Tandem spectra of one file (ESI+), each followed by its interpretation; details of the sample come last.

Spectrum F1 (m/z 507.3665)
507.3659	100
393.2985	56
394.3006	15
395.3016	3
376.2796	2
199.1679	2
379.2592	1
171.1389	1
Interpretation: C28H52NaO6+; most likely C28H52O6 as [M+Na]+. No structure assigned. This scan alone may not settle the call. RT = 5.7 min.
Peak assignments: 393.2985 C22H42NaO4+; 507.3659 C28H52NaO6+ (precursor)

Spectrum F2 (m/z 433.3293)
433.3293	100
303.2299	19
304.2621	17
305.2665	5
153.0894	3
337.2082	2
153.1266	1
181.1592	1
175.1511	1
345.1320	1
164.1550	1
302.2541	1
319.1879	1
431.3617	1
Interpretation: Ranked ion formulas (unconfirmed): C25H46NaO4+ 0.12. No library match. RT = 5.5 min

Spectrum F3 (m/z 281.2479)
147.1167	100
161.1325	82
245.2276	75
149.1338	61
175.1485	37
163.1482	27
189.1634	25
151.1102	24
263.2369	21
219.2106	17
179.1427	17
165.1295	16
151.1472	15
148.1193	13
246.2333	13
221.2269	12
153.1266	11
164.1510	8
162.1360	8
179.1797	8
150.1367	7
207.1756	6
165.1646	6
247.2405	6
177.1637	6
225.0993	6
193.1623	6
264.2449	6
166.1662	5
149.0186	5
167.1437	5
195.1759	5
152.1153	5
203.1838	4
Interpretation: Precursor loses H2O to 263.2369, 2 H2O to 245.2276, C2H4O2 to 221.2269. Ranked ion formulas (unconfirmed): C18H33O2+ 0.76. Top candidate: [M+H]+ of C18H32O2. Assuming C18H33O2+: fragment formulas: 263.2369 C18H31O+, 245.2276 C18H29+, 221.2269 C16H29+, 219.2106 C16H27+, 179.1797 C13H23+, 179.1427 C12H19O+, 177.1637 C13H21+, 167.1437 C11H19O+, 165.1646 C12H21+, 163.1482 C12H19+, 153.1266 C10H17O+, 147.1167 C11H15+. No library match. RT = 5.4 min

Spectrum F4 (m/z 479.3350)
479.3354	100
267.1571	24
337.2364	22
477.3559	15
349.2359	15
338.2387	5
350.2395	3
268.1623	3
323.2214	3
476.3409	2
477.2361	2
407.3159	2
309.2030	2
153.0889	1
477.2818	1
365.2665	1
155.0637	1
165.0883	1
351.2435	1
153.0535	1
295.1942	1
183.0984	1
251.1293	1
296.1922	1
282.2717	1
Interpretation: Tentative composition C26H48NaO6+. RT = 5.5 min.
Peak assignments: 153.0889 C7H14NaO2+; 165.0883 C8H14NaO2+; 267.1571 C13H24NaO4+; 309.2030 C16H30NaO4+; 323.2214 C19H31O4+; 349.2359 C19H34NaO4+; 365.2665 C20H38NaO4+; 407.3159 C25H43O4+; 479.3354 C26H48NaO6+ (precursor)
Ranked candidates for C26H48O6 [M+Na]+: 11% CCCCCCC(=O)OCC(C)(COC(=O)CCCCCC)COC(=O)CCCCCC; 89% none of these

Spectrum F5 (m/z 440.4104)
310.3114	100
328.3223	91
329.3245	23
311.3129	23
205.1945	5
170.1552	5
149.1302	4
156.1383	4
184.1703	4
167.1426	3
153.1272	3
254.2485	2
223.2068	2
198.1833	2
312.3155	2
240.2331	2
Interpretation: Tentatively 20-(heptanoylamino)icosanoic acid, CCCCCCC(=O)NCCCCCCCCCCCCCCCCCCCC(=O)O or a related isomer (C27H53NO3, [M+H]+). RT = 5.7 min.
Peak assignments: 156.1383 C9H18NO+; 170.1552 C10H20NO+; 205.1945 C15H25+; 310.3114 C20H40NO+; 328.3223 C20H42NO2+
Ranked candidates for C27H53NO3 [M+H]+: 39% 20-(heptanoylamino)icosanoic acid, CCCCCCC(=O)NCCCCCCCCCCCCCCCCCCCC(=O)O; 61% none of these

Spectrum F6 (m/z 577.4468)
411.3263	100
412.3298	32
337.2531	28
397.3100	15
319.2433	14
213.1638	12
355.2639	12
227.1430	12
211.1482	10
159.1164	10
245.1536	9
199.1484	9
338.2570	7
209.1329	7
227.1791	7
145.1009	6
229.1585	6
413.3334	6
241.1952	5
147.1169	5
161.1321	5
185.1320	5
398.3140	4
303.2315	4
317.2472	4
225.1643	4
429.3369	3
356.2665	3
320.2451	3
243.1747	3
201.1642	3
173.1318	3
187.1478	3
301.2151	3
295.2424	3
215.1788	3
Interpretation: Composition C35H61O6+; not identified further. This scan alone may not settle the call. Some main peaks are unassigned, so the spectrum may be mixed. RT = 5.4 min

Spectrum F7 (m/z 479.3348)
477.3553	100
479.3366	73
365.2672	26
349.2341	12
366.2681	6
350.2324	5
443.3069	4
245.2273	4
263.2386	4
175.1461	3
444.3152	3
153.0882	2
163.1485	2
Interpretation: C26H48NaO6+; most likely C26H48O6 as [M+Na]+. No structure assigned. RT = 5.5 min

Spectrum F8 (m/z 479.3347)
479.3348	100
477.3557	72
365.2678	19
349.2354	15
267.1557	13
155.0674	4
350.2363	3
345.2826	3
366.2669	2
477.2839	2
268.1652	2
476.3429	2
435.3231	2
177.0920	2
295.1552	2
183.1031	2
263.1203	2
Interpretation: C26H48NaO6+; most likely C26H48O6 as [M+Na]+. No structure assigned. RT = 5.5 min

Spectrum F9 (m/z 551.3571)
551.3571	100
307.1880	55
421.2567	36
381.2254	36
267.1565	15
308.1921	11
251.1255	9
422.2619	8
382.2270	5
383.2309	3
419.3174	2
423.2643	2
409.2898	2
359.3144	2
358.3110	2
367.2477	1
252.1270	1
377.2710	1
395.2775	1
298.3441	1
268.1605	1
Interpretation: Tentative composition C29H52NaO8+. RT = 5.6 min.
Peak assignments: 251.1255 C12H20NaO4+; 267.1565 C13H24NaO4+; 307.1880 C16H28NaO4+; 381.2254 C19H34NaO6+; 421.2567 C22H38NaO6+; 551.3571 C29H52NaO8+ (precursor)

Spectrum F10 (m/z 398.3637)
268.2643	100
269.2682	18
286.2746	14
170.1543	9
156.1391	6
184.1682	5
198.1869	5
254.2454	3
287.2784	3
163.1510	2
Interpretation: C24H48NO3+; most likely C24H47NO3 as [M+H]+. No structure assigned. RT = 5.2 min.
Peak assignments: 156.1391 C9H18NO+; 170.1543 C10H20NO+; 268.2643 C17H34NO+; 286.2746 C17H36NO2+

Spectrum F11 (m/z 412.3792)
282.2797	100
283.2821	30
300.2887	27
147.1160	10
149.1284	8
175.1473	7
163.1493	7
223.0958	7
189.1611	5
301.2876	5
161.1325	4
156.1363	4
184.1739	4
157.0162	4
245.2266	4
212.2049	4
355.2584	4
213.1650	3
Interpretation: C25H50NO3+; most likely C25H49NO3 as [M+H]+. No structure assigned. This scan alone may not settle the call. RT = 5.6 min.
Peak assignments: 147.1160 C11H15+; 161.1325 C12H17+; 163.1493 C12H19+; 282.2797 C18H36NO+; 300.2887 C18H38NO2+
Ranked candidates for C25H49NO3 [M+H]+: 12% CCCCCCCCCCCCCC(CC(N)=O)OC(=O)CCCCCCCC (in silico); 88% none of these

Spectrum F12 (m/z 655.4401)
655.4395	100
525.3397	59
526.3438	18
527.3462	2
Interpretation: Tentative composition C34H64NaO10+. RT = 5.6 min.
Peak assignments: 525.3397 C27H50NaO8+; 655.4395 C34H64NaO10+ (precursor)

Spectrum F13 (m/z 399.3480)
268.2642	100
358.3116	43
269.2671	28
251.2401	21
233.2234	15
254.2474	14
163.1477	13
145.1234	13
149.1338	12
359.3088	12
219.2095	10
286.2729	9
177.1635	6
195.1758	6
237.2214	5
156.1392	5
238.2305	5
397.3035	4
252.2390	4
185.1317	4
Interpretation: Composition C24H47O4+; not identified further. This scan alone may not settle the call. Some main peaks are unassigned, so the spectrum may be mixed. RT = 5.6 min

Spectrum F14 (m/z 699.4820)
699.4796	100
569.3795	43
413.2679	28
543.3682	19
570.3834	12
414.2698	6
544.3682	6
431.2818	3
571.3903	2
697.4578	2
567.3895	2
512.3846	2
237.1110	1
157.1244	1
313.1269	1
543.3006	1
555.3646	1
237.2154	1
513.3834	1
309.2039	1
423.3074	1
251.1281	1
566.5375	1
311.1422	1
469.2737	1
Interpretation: Tentative composition C40H68NaO8+. This scan alone may not settle the call. RT = 5.3 min.
Peak assignments: 431.2818 C26H39O5+; 569.3795 C33H54NaO6+; 699.4796 C40H68NaO8+ (precursor)

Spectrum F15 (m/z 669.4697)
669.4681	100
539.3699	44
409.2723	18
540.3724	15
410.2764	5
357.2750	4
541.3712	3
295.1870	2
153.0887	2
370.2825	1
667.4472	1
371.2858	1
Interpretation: Tentative composition C39H66NaO7+. This ion alone may not settle the call. RT = 5.8 min.
Peak assignments: 295.1870 C15H28NaO4+; 409.2723 C25H38NaO3+; 539.3699 C32H52NaO5+; 669.4681 C39H66NaO7+ (precursor)

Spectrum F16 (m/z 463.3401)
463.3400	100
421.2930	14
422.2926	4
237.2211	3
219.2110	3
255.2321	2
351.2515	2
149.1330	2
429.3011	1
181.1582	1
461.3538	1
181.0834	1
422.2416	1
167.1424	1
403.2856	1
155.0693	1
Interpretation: Precursor loses C3H6 to 421.2930. Fragments with one fitting formula: 149.1330 C11H17+. Ranked ion formulas (unconfirmed): C26H48NaO5+ 0.10. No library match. RT = 5.3 min

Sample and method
Instrument: maXis
Study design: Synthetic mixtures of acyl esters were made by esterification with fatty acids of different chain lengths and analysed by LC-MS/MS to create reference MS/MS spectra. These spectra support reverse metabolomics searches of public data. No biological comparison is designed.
Sample metadata: material: synthetic acyl ester mixture with fatty acid C7:0; method: LC-MS/MS, maXis Q-ToF, positive mode; run type: standard
Project: Synthetic mixtures of acyl esters
